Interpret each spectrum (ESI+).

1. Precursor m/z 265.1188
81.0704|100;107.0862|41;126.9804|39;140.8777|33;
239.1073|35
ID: Tentative composition C13H17N2O4+. Estimated probability 0.64. Retention 9.4 min.
Peak formulas, by exact mass: 81.0704 C6H9+; 107.0862 C8H11+

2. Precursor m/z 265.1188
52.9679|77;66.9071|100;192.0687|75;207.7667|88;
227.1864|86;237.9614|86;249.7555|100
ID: Tentative composition C13H17N2O4+. This scan alone may not settle the call. Retention 9.4 min.

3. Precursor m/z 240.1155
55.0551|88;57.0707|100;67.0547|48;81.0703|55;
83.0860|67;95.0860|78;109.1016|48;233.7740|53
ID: Tentative composition C13H19ClNO+. This scan alone may not settle the call. Estimated probability 0.88. Retention 9.4 min.
Peak formulas, by exact mass: 55.0551 C4H7+; 57.0707 C4H9+; 67.0547 C5H7+; 81.0703 C6H9+; 83.0860 C6H11+; 95.0860 C7H11+; 109.1016 C8H13+

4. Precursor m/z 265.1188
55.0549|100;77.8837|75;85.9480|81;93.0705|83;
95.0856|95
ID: Tentative composition C13H17N2O4+. Estimated probability 0.66. Retention 9.4 min.
Peak formulas, by exact mass: 55.0549 C4H7+; 93.0705 C7H9+; 95.0856 C7H11+

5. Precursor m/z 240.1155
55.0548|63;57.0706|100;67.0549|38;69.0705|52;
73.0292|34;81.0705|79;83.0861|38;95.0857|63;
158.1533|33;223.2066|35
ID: Tentative composition C13H19ClNO+. Estimated probability 0.81. Retention 9.4 min.
Peak formulas, by exact mass: 55.0548 C4H7+; 57.0706 C4H9+; 67.0549 C5H7+; 69.0705 C5H9+; 81.0705 C6H9+; 83.0861 C6H11+; 95.0857 C7H11+

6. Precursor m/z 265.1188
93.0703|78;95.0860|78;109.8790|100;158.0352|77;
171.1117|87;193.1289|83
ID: Tentative composition C13H17N2O4+. This scan alone may not settle the call. Retention 9.4 min.

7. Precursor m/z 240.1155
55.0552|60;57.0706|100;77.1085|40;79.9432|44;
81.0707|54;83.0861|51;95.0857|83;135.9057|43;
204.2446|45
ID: Tentative composition C13H19ClNO+. Estimated probability 0.58. Retention 9.4 min.
Peak formulas, by exact mass: 55.0552 C4H7+; 57.0706 C4H9+; 81.0707 C6H9+; 83.0861 C6H11+; 95.0857 C7H11+

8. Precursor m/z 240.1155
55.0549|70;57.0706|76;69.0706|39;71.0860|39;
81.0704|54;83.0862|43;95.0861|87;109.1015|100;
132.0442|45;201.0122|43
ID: Tentative composition C13H19ClNO+. Estimated probability 0.80. Retention 9.4 min.
Peak formulas, by exact mass: 55.0549 C4H7+; 57.0706 C4H9+; 69.0706 C5H9+; 71.0860 C5H11+; 81.0704 C6H9+; 83.0862 C6H11+; 95.0861 C7H11+; 109.1015 C8H13+

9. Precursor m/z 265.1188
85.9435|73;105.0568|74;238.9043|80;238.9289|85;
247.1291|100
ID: Tentative composition C13H17N2O4+. This scan alone may not settle the call. Retention 9.4 min.

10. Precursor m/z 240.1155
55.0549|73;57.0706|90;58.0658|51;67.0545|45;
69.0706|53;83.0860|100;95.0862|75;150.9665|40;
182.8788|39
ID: Tentative composition C13H19ClNO+. Estimated probability 0.81. Retention 9.4 min.
Peak formulas, by exact mass: 55.0549 C4H7+; 57.0706 C4H9+; 58.0658 C3H8N+; 67.0545 C5H7+; 69.0706 C5H9+; 83.0860 C6H11+; 95.0862 C7H11+

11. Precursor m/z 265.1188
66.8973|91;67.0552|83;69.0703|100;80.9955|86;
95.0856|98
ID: Tentative composition C13H17N2O4+. Estimated probability 0.52. Retention 9.4 min.
Peak formulas, by exact mass: 67.0552 C5H7+; 69.0703 C5H9+; 95.0856 C7H11+

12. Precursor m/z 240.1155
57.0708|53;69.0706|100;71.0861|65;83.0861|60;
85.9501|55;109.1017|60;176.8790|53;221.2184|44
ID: Tentative composition C13H19ClNO+. This scan alone may not settle the call. Estimated probability 0.77. Retention 9.4 min.
Peak formulas, by exact mass: 57.0708 C4H9+; 69.0706 C5H9+; 71.0861 C5H11+; 83.0861 C6H11+; 109.1017 C8H13+

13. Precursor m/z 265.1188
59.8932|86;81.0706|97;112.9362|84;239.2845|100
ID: The ion is C13H17N2O4+. This scan alone may not settle the call. Retention 9.4 min.

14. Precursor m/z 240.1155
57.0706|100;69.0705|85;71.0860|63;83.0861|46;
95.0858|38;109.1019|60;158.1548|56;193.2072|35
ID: Tentative composition C13H19ClNO+. This scan alone may not settle the call. Estimated probability 0.77. Retention 9.4 min.
Peak formulas, by exact mass: 57.0706 C4H9+; 69.0705 C5H9+; 71.0860 C5H11+; 83.0861 C6H11+; 95.0858 C7H11+; 109.1019 C8H13+

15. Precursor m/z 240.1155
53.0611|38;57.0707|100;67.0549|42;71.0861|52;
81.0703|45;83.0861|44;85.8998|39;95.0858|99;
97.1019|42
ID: The ion is C13H19ClNO+. This scan alone may not settle the call. Estimated probability 0.98. Retention 9.5 min.
Peak formulas, by exact mass: 57.0707 C4H9+; 67.0549 C5H7+; 71.0861 C5H11+; 81.0703 C6H9+; 83.0861 C6H11+; 95.0858 C7H11+; 97.1019 C7H13+

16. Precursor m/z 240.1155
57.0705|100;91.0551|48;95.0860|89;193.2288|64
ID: Tentative composition C13H19ClNO+. Estimated probability 0.72. Retention 9.5 min.
Peak formulas, by exact mass: 57.0705 C4H9+; 91.0551 C7H7+; 95.0860 C7H11+

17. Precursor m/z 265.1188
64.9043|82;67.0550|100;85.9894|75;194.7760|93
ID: Tentative composition C13H17N2O4+. This scan alone may not settle the call. Retention 9.5 min.

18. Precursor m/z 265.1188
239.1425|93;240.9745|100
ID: Tentative composition C13H17N2O4+. This scan alone may not settle the call. Retention 9.5 min.

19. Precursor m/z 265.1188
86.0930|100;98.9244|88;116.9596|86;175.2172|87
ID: Tentative composition C13H17N2O4+. This scan alone may not settle the call. Retention 9.5 min.

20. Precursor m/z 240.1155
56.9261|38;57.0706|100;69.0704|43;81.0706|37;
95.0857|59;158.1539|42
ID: Tentative composition C13H19ClNO+. Estimated probability 0.82. Retention 9.5 min.
Peak formulas, by exact mass: 57.0706 C4H9+; 69.0704 C5H9+; 81.0706 C6H9+; 95.0857 C7H11+

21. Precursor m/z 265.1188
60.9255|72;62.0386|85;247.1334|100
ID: The ion is C13H17N2O4+. This scan alone may not settle the call. Retention 9.5 min.

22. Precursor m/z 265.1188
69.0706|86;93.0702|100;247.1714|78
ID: Tentative composition C13H17N2O4+. Estimated probability 0.64. Retention 9.6 min.
Peak formulas, by exact mass: 69.0706 C5H9+; 93.0702 C7H9+

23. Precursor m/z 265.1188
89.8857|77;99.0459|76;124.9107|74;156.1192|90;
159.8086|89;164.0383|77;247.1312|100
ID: Tentative composition C13H17N2O4+. This scan alone may not settle the call. Retention 9.6 min.

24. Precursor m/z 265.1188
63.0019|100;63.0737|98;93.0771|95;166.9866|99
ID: Tentative composition C13H17N2O4+. This scan alone may not settle the call. Retention 9.6 min.

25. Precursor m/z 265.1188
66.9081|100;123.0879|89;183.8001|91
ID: Tentative composition C13H17N2O4+. This scan alone may not settle the call. Retention 9.6 min.

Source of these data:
Acquired on: Q Exactive Plus
Preparation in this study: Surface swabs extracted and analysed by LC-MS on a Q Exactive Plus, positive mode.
Method: positive mode, Q Exactive Plus
Run type: pooled QC
Data set: 06242021-swab-project- -run-by
Tags: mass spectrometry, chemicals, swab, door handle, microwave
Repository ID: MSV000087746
